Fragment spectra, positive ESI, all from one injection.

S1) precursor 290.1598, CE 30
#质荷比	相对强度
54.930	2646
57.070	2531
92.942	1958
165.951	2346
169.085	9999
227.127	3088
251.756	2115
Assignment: Ion C13H24NO6+, likely [M+NH4]+ of C13H20O6; structure open. A better scan would help confirm this. (p = 0.79). RT = 3.6 min.
Peak assignments: m/z 57.070 C4H9+; m/z 169.085 C9H13O3+; m/z 227.127 C12H19O4+ (loss of CH5NO2)

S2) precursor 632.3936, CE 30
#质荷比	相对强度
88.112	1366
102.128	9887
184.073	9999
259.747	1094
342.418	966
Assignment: Tentative formulas, best first: C39H54NO6+ (79% of fragment height); C32H59NO9P+ (79% of fragment height). Small ions: 102.128 C6H16N+, 88.112 C5H14N+. RT = 3.6 min

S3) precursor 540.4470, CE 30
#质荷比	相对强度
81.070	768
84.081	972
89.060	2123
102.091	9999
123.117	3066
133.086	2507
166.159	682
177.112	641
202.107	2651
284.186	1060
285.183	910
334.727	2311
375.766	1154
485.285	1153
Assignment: The ion is C28H62NO8+. Likely class: Organooxygen compounds. A better scan would help confirm this. (p = 0.97) The spectrum may be mixed. RT = 3.6 min.
Peak assignments: m/z 81.070 C6H9+; m/z 123.117 C9H15+; m/z 166.159 C11H20N+; m/z 202.107 C9H16NO4+

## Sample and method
Organism: Caenorhabditis elegans
MS platform: Thermo Orbitrap ID-X Tribrid
Method: positive mode lipidomics, C18
Genotype: osm-8(dr170) mutant
Medium: NGM plates with OP50, 51 mM NaCl
Material: whole worms (day 1 adults)
Time: day 1 adult
Sample metadata: sample source: C.Elegans tissue
Project: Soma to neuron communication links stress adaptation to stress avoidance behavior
